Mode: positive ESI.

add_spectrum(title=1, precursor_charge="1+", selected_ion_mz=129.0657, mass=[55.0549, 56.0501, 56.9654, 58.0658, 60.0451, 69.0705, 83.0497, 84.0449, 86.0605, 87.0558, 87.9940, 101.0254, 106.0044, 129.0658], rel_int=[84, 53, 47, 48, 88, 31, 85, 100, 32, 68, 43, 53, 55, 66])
Mass differences fit C2H2O to 87.0558, HNCO to 86.0605, CH3NO to 84.0449. Ion C5H9N2O2+, likely [M+H]+ of C5H8N2O2; structure open. RT = 4 s.
Structure candidates for C5H8N2O2 [M+H]+, most likely first: 0.10 5,6-dihydro thymine, CC1CNC(=O)NC1=O; 0.09 pyroglutamine, NC1CCC(=O)NC1=O; 0.04 5-methyl-4-(methylamino)-1,2-oxazol-3-one, CNc1c(C)o[nH]c1=O; 0.77 not listed

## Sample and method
Species: Arabidopsis thaliana
Instrument: Q Exactive
This injection: treatment: wounding; genotype: wild type (Col); material: leaves; time: 0 h after wounding; extract: methanol-water (1:1); setting: ambient light; method: C18 reverse phase, positive ESI, Q Exactive
Project: Athaliana WT mutant 0-6h positive mode
